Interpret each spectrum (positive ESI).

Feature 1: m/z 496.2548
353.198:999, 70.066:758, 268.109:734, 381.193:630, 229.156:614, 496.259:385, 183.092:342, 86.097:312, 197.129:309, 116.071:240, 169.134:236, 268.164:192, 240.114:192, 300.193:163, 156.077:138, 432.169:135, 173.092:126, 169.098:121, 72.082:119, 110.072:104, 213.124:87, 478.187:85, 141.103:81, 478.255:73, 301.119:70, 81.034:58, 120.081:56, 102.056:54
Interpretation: Candidate ion formulas, none certain: C26H34N5O5+ (92% of fragment height). Small ions: 169.134 C9H17N2O+, 169.098 C8H13N2O2+, 156.077 C6H10N3O2+, 141.103 C7H13N2O+, 120.081 C8H10N+, 116.071 C5H10NO2+, 110.072 C5H8N3+, 102.056 C4H8NO2+, 86.097 C5H12N+, 81.034 C5H5O+, 72.082 C4H10N+, 70.066 C4H8N+. Often a marker: 86.097 (leucine or isoleucine immonium), 70.066 (proline immonium); isomers are possible. RT = 483 s

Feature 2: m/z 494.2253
70.066:999 (C4H8N+), 156.077:305 (C6H10N3O2+), 253.130:261, 235.119:257, 110.072:190 (C5H8N3+), 494.227:162 (precursor), 86.097:109 (C5H12N+), 235.145:78 (C13H19N2O2+), 476.213:54, 116.071:52 (C5H10NO2+), 72.082:51 (C4H10N+)
Interpretation: Ion formula probably C22H32N5O8+. RT = 484 s

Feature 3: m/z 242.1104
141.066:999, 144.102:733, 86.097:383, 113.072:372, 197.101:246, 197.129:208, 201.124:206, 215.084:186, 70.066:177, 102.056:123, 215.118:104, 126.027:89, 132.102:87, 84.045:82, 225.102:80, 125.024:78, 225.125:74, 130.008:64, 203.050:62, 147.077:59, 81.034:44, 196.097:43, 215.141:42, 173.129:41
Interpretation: Small ions: 147.077 C5H11N2O3+, 144.102 C7H14NO2+, 132.102 C6H14NO2+, 113.072 C5H9N2O+, 102.056 C4H8NO2+, 86.097 C5H12N+, 84.045 C4H6NO+, 70.066 C4H8N+. Often a marker: 86.097 (leucine or isoleucine immonium), 70.066 (proline immonium); isomers are possible. RT = 484 s

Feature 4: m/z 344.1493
344.150:999 (precursor), 86.097:565 (C5H12N+), 185.166:539, 326.139:213 (C19H20NO4+), 72.082:203 (C4H10N+), 213.161:76, 70.066:75 (C4H8N+), 258.113:49 (C15H16NO3+), 199.181:41, 184.153:38, 183.150:35, 245.187:34, 231.171:29, 298.145:24 (C18H20NO3+), 246.113:24 (C14H16NO3+), 71.069:23
Interpretation: Composition C19H22NO5+; not identified further. A better scan would help confirm this. RT = 484 s.
Candidates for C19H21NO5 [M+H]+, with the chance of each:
- Citridone B, CC(O)C1(C)OC(O)C2(C)c3c(ncc(-c4ccccc4)c3O)OC12 (0.07)
- CC1=CC2(C)C(O)=C(C)C(=O)N2C2=CC(=O)C=C3C(O)C(C)C1C32O (0.04)
- something else (0.89)

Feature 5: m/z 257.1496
229.098:999, 239.082:754, 98.061:691 (C5H8NO+), 126.056:634 (C6H8NO2+), 211.088:577, 197.081:463 (C10H13O4+), 211.145:249 (C11H19N2O2+), 144.102:182 (C7H14NO2+), 163.076:174 (C10H11O2+), 179.071:174 (C10H11O3+), 70.066:154 (C4H8N+), 86.097:140 (C5H12N+), 211.122:106 (C11H17NO3+•), 212.128:94 (C11H18NO3+), 98.097:89 (C6H12N+), 216.066:88, 142.050:84 (C6H8NO3+), 215.092:73, 240.063:72, 153.055:69 (C8H9O3+), 230.102:60, 143.054:58, 81.034:52 (C5H5O+), 211.181:50, 212.091:48, 116.071:46 (C5H10NO2+), 234.092:45, 132.081:41 (C9H10N+)
Interpretation: Ion formula probably C12H21N2O4+. RT = 484 s

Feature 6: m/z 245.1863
70.066:999 (C4H8N+), 86.097:482 (C5H12N+), 72.082:140 (C4H10N+), 120.081:136 (C8H10N+), 146.118:105 (C7H16NO2+), 217.135:44, 132.102:44 (C6H14NO2+)
Interpretation: Ion C12H25N2O3+, likely [M+H]+ of C12H24N2O3; structure open. A better scan would help confirm this. RT = 484 s.
Candidates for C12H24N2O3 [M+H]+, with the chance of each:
- Isoleucylisoleucine, CCC(C)C(N)C(=O)NC(C(=O)O)C(C)CC (0.06)
- H-Leu-Ile-OH, CCC(C)C(NC(=O)C(N)CC(C)C)C(=O)O (0.04)
- Leucylleucine, CC(C)CC(N)C(=O)NC(CC(C)C)C(=O)O (0.04)
- H-Ile-Leu-OH, CCC(C)C(N)C(=O)NC(CC(C)C)C(=O)O (0.03)
- something else (0.83)

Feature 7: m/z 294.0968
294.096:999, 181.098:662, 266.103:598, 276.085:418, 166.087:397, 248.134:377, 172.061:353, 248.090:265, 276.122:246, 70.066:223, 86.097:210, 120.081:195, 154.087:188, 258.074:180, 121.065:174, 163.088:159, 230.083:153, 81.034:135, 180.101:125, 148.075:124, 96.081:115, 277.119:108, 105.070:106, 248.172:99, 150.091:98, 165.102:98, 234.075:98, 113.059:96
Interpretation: Losses from the precursor: CO to 266.103, CH2O2 + H2O to 230.083. Small ions: 154.087 C8H12NO2+, 121.065 C8H9O+, 120.081 C8H10N+, 96.081 C6H10N+, 86.097 C5H12N+, 81.034 C5H5O+. Often a marker: 120.081 (phenylalanine immonium), 86.097 (leucine or isoleucine immonium); isomers are possible. RT = 485 s

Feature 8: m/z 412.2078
267.135:999 (C13H19N2O4+), 168.066:341 (C8H10NO3+), 86.097:217 (C5H12N+), 70.066:215 (C4H8N+), 295.131:188 (C14H19N2O5+), 116.071:179 (C5H10NO2+), 269.129:177 (C16H17N2O2+), 196.061:153 (C9H10NO4+), 239.140:143 (C12H19N2O3+), 317.154:133, 72.082:107 (C4H10N+), 110.072:82 (C5H8N3+), 81.034:80 (C5H5O+), 213.125:77 (C10H17N2O3+), 348.227:72, 394.132:65, 84.045:57 (C4H6NO+), 226.098:54 (C13H12N3O+), 170.082:52 (C8H12NO3+), 353.151:50, 230.082:47, 366.135:46, 394.182:45, 111.044:44 (C6H7O2+), 237.124:44 (C12H17N2O3+), 120.081:43 (C8H10N+), 84.081:41 (C5H10N+)
Interpretation: Ion C19H30N3O7+, likely [M+H]+ of C19H29N3O7; structure open. RT = 485 s

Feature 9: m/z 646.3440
213.124:999 (C10H17N2O3+), 70.066:814 (C4H8N+), 86.097:237 (C5H12N+), 110.072:195 (C5H8N3+), 116.071:180 (C5H10NO2+), 293.152:167 (C15H21N2O4+), 130.087:140 (C6H12NO2+), 72.082:105 (C4H10N+), 102.055:63 (C4H8NO2+), 84.045:62 (C4H6NO+), 321.144:61, 136.076:61 (C8H10NO+), 84.081:61 (C5H10N+), 120.082:50 (C8H10N+), 245.113:48, 111.045:48 (C6H7O2+), 227.104:48 (C10H15N2O4+), 156.078:47 (C6H10N3O2+), 96.045:42 (C5H6NO+), 97.029:42 (C5H5O2+), 127.039:41 (C6H7O3+)
Interpretation: Ion C32H48N5O9+, likely [M+H]+ of C32H47N5O9; structure open. RT = 485 s

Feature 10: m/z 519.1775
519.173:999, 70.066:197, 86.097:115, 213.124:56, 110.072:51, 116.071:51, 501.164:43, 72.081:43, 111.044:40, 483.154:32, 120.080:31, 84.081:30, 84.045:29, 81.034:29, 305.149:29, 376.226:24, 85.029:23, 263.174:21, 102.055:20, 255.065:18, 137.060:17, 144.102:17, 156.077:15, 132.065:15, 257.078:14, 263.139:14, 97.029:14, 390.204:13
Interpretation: Small ions: 137.060 C8H9O2+, 116.071 C5H10NO2+, 110.072 C5H8N3+, 102.055 C4H8NO2+, 97.029 C5H5O2+, 86.097 C5H12N+, 85.029 C4H5O2+, 84.081 C5H10N+, 84.045 C4H6NO+, 81.034 C5H5O+, 72.081 C4H10N+, 70.066 C4H8N+. Often a marker: 110.072 (histidine immonium), 86.097 (leucine or isoleucine immonium), 84.081 (lysine or pipecolate immonium); isomers are possible. RT = 486 s

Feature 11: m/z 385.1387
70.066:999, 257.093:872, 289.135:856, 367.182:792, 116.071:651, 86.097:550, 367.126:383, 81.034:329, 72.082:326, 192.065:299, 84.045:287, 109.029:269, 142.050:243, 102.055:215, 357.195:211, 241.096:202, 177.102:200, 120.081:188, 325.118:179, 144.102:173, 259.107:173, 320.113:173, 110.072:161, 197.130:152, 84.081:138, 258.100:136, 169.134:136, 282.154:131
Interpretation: Candidate ion formulas, none certain: C20H21N2O6+ (72% of fragment height). If right, neutral C20H20N2O6, [M+H]+. Under C20H21N2O6+: peaks explained: 289.135 C19H17N2O+, 257.093 C14H13N2O3+, 177.102 C10H13N2O+, 144.102 C7H14NO2+, 142.050 C6H8NO3+, 120.081 C8H10N+, 116.071 C5H10NO2+, 109.029 C6H5O2+, 102.055 C4H8NO2+, 86.097 C5H12N+, 84.081 C5H10N+, 84.045 C4H6NO+, 81.034 C5H5O+, 72.082 C4H10N+, 70.066 C4H8N+. Losses from the precursor: C2H4O2 to 325.118. RT = 486 s

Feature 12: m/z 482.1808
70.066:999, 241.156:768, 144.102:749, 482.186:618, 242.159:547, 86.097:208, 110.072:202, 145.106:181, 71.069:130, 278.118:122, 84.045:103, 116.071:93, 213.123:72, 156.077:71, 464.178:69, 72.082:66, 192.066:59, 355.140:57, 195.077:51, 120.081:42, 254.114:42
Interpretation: Small ions: 156.077 C6H10N3O2+, 144.102 C7H14NO2+, 116.071 C5H10NO2+, 110.072 C5H8N3+, 86.097 C5H12N+, 84.045 C4H6NO+, 72.082 C4H10N+, 70.066 C4H8N+. Often a marker: 110.072 (histidine immonium), 86.097 (leucine or isoleucine immonium), 70.066 (proline immonium); isomers are possible. RT = 486 s

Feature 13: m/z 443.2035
281.151:999 (C14H21N2O4+), 86.097:508 (C5H12N+), 70.066:169 (C4H8N+), 221.129:143 (C12H17N2O2+), 116.071:115 (C5H10NO2+), 85.029:98 (C4H5O2+), 197.129:95 (C10H17N2O2+), 263.140:77 (C14H19N2O3+), 72.082:72 (C4H10N+), 268.176:61 (C11H26NO6+), 245.131:58, 177.056:52 (C10H9O3+), 215.140:50 (C10H19N2O3+), 127.040:49 (C6H7O3+), 120.082:46 (C8H10N+), 110.072:45, 97.029:42 (C5H5O2+), 81.034:42 (C5H5O+)
Interpretation: Ion formula probably C20H31N2O9+. RT = 487 s

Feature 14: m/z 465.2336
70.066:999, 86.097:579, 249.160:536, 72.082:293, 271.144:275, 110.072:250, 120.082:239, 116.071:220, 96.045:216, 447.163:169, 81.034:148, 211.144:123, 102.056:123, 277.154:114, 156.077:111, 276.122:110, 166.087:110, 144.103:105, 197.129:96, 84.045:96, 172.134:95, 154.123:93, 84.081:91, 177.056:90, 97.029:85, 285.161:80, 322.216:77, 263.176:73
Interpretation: Small ions: 172.134 C9H18NO2+, 156.077 C6H10N3O2+, 144.103 C7H14NO2+, 120.082 C8H10N+, 116.071 C5H10NO2+, 110.072 C5H8N3+, 102.056 C4H8NO2+, 97.029 C5H5O2+, 96.045 C5H6NO+, 86.097 C5H12N+, 84.081 C5H10N+, 84.045 C4H6NO+, 81.034 C5H5O+, 72.082 C4H10N+, 70.066 C4H8N+. Often a marker: 120.082 (phenylalanine immonium), 110.072 (histidine immonium), 86.097 (leucine or isoleucine immonium); isomers are possible. RT = 487 s

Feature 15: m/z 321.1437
109.029:999 (C6H5O2+), 321.144:425 (precursor), 303.136:193 (C16H19N2O4+), 222.074:130, 195.113:115 (C10H15N2O2+), 183.113:63 (C9H15N2O2+), 304.117:57, 81.034:49 (C5H5O+), 177.103:47 (C10H13N2O+), 70.066:46 (C4H8N+), 275.176:42
Interpretation: Ion formula probably C16H21N2O5+. A better scan would help confirm this. RT = 487 s

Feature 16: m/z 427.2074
343.166:999 (C19H23N2O4+), 70.066:438 (C4H8N+), 120.081:279 (C8H10N+), 391.189:265 (C20H27N2O6+), 72.082:249 (C4H10N+), 197.129:186 (C10H17N2O2+), 86.097:184 (C5H12N+), 196.098:167 (C10H14NO3+), 373.177:164 (C20H25N2O5+), 169.134:154 (C9H17N2O+), 116.071:106 (C5H10NO2+), 297.161:100 (C18H21N2O2+), 198.093:99, 264.122:85, 152.035:71 (C7H6NO3+), 110.072:68, 246.113:66 (C14H16NO3+), 265.155:66 (C14H21N2O3+), 211.144:60, 409.191:59, 81.034:56 (C5H5O+), 228.102:53 (C14H14NO2+), 84.045:50 (C4H6NO+), 215.140:49 (C10H19N2O3+), 183.150:48 (C10H19N2O+), 409.136:46, 345.181:45 (C19H25N2O4+), 154.087:42 (C8H12NO2+)
Interpretation: Ion C20H31N2O8+, likely [M+H]+ of C20H30N2O8; structure open. RT = 488 s

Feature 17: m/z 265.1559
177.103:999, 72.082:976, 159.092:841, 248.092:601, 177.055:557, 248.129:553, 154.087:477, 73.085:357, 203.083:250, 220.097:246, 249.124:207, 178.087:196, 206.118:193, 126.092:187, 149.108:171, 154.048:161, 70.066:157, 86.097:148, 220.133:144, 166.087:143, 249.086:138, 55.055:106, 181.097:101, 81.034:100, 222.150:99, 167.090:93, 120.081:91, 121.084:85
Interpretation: Small ions: 159.092 C10H11N2+, 154.087 C8H12NO2+, 149.108 C9H13N2+, 126.092 C7H12NO+, 120.081 C8H10N+, 86.097 C5H12N+, 81.034 C5H5O+, 72.082 C4H10N+, 70.066 C4H8N+. Often a marker: 159.092 (tryptophan immonium), 70.066 (proline immonium); isomers are possible. RT = 488 s

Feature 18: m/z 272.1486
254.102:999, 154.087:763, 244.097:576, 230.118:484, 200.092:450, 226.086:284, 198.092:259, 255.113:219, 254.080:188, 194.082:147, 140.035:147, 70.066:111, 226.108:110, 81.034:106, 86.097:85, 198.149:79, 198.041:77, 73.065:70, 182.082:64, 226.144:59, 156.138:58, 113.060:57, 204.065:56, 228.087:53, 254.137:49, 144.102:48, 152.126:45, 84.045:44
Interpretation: Losses from the precursor: C2H6O to 226.108. Small ions: 154.087 C8H12NO2+, 140.035 C6H6NO3+, 113.060 C6H9O2+, 86.097 C5H12N+, 81.034 C5H5O+, 73.065 C4H9O+, 70.066 C4H8N+. RT = 488 s

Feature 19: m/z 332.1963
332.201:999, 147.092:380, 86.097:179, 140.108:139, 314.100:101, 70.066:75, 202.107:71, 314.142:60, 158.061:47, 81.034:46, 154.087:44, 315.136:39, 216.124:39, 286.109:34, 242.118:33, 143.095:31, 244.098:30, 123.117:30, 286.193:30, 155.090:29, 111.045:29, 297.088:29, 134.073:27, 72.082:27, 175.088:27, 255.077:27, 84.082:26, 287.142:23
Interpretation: Candidate ion formulas, none certain: C18H26N3O3+ (63% of fragment height). If right, neutral C18H25N3O3, [M+H]+. Under C18H26N3O3+: assigned ions: 286.193 C17H24N3O+, 244.098 C14H14NO3+, 242.118 C15H16NO2+, 175.088 C10H11N2O+, 158.061 C10H8NO+, 154.087 C8H12NO2+, 147.092 C9H11N2+, 140.108 C8H14NO+, 123.117 C9H15+, 111.045 C6H7O2+, 86.097 C5H12N+, 84.082 C5H10N+, 81.034 C5H5O+, 72.082 C4H10N+, 70.066 C4H8N+. RT = 488 s

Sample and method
Source given for the study: cereal vinegar sediment (food)
Acquired on: Q Exactive HF-X
Preparation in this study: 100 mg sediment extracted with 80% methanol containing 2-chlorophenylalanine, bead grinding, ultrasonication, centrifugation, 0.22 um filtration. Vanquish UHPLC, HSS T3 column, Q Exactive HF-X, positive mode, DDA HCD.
Method: positive mode, HSS T3, Q Exactive HF-X
Material: cereal vinegar sediment
Extract: 80% methanol
Data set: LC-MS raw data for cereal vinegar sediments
Keywords: cereal vinegar sediment, LC-MS
